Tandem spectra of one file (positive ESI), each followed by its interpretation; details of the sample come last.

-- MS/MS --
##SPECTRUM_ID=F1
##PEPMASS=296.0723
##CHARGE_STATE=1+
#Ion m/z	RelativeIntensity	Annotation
179.0310	1000	C5H11N2OS2+
76.0224	390	C2H6NS+
193.0651	347	C6H13N2O3S+
134.0101	324	C4H8NS2+
207.0249	299
90.0556	296	C3H8NO2+
162.0041	223	C5H8NOS2+
145.0431	217	C5H9N2OS+
176.0383	138	C6H10NO3S+
100.0219	80	C4H6NS+
ID: Tentatively Cys-Cys-Ala, CC(NC(=O)C(CS)NC(=O)C(N)CS)C(=O)O or a related isomer (C9H17N3O4S2, [M+H]+). Class: Carboxylic acids and derivatives. Eluted at 2.3 min. Energy setting: 30.
Structure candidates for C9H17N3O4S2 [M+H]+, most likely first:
  Cys-Cys-Ala, CC(NC(=O)C(CS)NC(=O)C(N)CS)C(=O)O (0.61)
  not listed (0.39)

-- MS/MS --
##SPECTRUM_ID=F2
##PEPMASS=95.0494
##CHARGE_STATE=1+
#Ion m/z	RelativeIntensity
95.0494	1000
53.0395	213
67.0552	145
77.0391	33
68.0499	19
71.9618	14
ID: Precursor loses H2O to 77.0391, CO to 67.0552, C2H2O to 53.0395. Small ions: 77.0391 C6H5+. Eluted at 2.3 min. Energy setting: 30.

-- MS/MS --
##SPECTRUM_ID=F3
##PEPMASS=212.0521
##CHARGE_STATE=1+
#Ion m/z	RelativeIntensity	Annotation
166.0504	1000
56.0503	878	C3H6N+
212.0533	287	C7H11NNaO5+ (precursor)
70.0658	153	C4H8N+
129.0191	132	C5H5O4+ (C2H6NNaO lost)
184.0604	119
194.0461	44
84.0455	43	C4H6NO+
88.0763	42	C4H10NO+
116.0711	42	C5H10NO2+ (C2HNaO3 lost)
ID: Best ion formula, uncertain: C7H11NNaO5+. Another ion of the same compound would help confirm this. Eluted at 2.2 min. Energy setting: 30.

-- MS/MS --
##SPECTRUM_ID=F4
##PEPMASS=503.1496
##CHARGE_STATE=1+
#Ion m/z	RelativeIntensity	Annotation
182.0801	1000
165.0547	940	C9H9O3+
136.0759	628	C8H10NO+
258.0598	289
240.0500	214
84.0453	156	C4H6NO+
276.0701	150
212.0562	116	C9H10NO5+
130.0493	67
286.0563	63	C11H12NO8+
ID: Best ion formula, uncertain: C20H27N2O13+. Eluted at 2.2 min. Energy setting: 30.
Structure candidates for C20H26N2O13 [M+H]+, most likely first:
  O=C(O)CCC(NC(=O)C(O)C(O)C(O)C(O)C(=O)O)C(=O)NC(Cc1ccc(O)cc1)C(=O)O (in silico) (0.13)
  not listed (0.87)

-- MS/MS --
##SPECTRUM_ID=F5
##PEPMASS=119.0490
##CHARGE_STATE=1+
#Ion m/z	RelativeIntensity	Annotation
91.0552	1000	C7H7+ (CO lost)
119.0496	513	C8H7O+ (precursor)
74.0609	112
72.0818	101
56.0504	72
56.9432	56
92.0581	53
90.9482	50
102.0553	49
65.0395	47	C5H5+ (C3H2O lost)
ID: Best ion formula, uncertain: C8H7O+. Eluted at 2.3 min. Energy setting: 30.
Structure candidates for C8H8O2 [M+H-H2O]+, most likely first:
  Phenylacetic acid, O=C(O)Cc1ccccc1 (0.30)
  not listed (0.70)

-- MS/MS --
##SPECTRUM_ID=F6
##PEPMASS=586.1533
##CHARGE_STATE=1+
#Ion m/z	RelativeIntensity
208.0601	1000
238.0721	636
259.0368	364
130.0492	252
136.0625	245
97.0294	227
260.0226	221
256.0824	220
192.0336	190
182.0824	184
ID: Small ions: 136.0625 C5H6N5+. Eluted at 2.3 min. Energy setting: 30.

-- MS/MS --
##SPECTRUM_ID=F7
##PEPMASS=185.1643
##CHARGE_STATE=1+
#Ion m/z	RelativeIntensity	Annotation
185.1644	1000	C10H21N2O+ (precursor)
112.0759	226	C6H10NO+ (C4H11N lost)
123.1166	145	C9H15+ (CH6N2O lost)
168.1381	97	C10H18NO+ (NH3 lost)
117.9804	63
58.0659	56	C3H8N+
114.9557	45
86.0972	38	C5H12N+ (C5H9NO lost)
84.0447	36	C4H6NO+
170.9966	34
ID: Best ion formula, uncertain: C10H21N2O+. Eluted at 2.2 min. Energy setting: 30.

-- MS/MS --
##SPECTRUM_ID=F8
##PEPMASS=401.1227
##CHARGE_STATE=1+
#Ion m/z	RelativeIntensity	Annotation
97.0292	1000	C5H5O2+
136.0625	672	C5H6N5+
134.0278	147	C4H8NO2S+
150.0221	74	C4H8NO3S+
165.0545	73	C9H9O3+
266.0694	62	C9H16NO6S+
182.0801	55
88.0222	50	C3H6NS+
99.0443	33
98.0322	31
ID: Tentatively Nc1ncnc2c1ncn2C1OC(CS(=O)CCC(N)C(=O)O)C(O)C1O (C14H20N6O6S, [M+H]+). Class: 5'-deoxyribonucleosides. Eluted at 2.3 min. Energy setting: 30.
Structure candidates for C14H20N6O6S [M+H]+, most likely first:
  Nc1ncnc2c1ncn2C1OC(CS(=O)CCC(N)C(=O)O)C(O)C1O (0.64)
  not listed (0.36)

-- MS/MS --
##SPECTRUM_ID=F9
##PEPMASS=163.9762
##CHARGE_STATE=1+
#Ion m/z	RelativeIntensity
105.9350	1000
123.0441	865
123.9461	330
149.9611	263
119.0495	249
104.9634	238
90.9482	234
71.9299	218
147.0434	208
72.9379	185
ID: Reads as inorganic or metal-containing ion. Eluted at 2.2 min. Energy setting: 30.

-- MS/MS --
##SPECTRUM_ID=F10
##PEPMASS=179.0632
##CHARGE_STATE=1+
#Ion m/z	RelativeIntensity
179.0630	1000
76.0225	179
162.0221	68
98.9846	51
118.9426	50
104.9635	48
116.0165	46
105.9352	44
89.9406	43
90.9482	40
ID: Reads as inorganic or metal-containing ion. This scan alone may not settle the call. Eluted at 2.2 min. Energy setting: 30.

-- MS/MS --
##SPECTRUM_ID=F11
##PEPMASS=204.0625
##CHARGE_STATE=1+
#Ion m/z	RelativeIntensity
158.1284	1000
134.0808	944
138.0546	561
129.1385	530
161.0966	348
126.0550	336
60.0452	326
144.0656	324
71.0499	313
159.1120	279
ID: The ion is C9H11NNaO3+. Another ion of the same compound would help confirm this. Eluted at 2.2 min. Energy setting: 30.

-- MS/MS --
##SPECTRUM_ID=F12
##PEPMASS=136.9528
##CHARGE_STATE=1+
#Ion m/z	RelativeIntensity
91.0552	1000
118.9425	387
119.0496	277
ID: Probably not a sample metabolite as such: iron adduct ion, FeCH5O4+. This scan alone may not settle the call. Eluted at 2.2 min. Energy setting: 30.

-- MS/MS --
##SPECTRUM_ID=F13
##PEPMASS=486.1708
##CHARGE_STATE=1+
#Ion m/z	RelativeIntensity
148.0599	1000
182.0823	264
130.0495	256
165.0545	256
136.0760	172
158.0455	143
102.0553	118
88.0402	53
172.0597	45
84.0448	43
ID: Small ions: 158.0455 C6H8NO4+, 136.0760 C8H10NO+, 102.0553 C4H8NO2+. Eluted at 2.3 min. Energy setting: 30.

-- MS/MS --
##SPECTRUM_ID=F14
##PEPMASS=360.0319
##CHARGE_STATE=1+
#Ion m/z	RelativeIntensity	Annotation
71.0862	1000	C5H11+
57.0709	924	C4H9+
85.1018	492	C6H13+
77.0237	400	C2H5O3+
84.0455	395	C4H6NO+
204.0185	359	C9H9KO3+•
130.0496	347	C5H8NO3+
119.0705	346	C5H11O3+
254.0335	312
72.0899	285
ID: C11H15KNO10+; most likely C11H15NO10 as [M+K]+. No structure assigned. Class: Carboxylic acids and derivatives. Another ion of the same compound would help confirm this. Eluted at 2.2 min. Energy setting: 30.

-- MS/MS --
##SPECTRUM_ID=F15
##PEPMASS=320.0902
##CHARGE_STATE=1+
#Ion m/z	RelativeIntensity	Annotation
142.0501	1000	C6H8NO3+
191.0482	972	C6H11N2O3S+
88.0222	833	C3H6NS+
162.0218	785
179.0493	764	C5H11N2O3S+
114.0554	622	C5H8NO2+
76.0225	400	C2H6NS+
174.0222	240	C6H8NO3S+
84.0448	196	C4H6NO+
144.0116	106	C5H6NO2S+
ID: C11H18N3O6S+; most likely C11H17N3O6S as [M+H]+. No structure assigned. Class: Carboxylic acids and derivatives. Eluted at 2.3 min. Energy setting: 30.
Structure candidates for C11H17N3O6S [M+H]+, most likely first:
  NC(CSCN1C(=O)CCC1C(=O)O)C(=O)NCC(=O)O (0.19)
  not listed (0.81)

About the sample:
Organism or sample type: Homo sapiens
MS platform: Agilent 6545 QTOF
Run details: genotype: control (empty vector); material: breast cancer cells; strain: MDA-MB-231; extract: 80% methanol; chromatography: Reversed phase; Agilent InfityLab Poroshell 120 SB-C18 (100 x 2.1mm, 2.7um)
Dataset: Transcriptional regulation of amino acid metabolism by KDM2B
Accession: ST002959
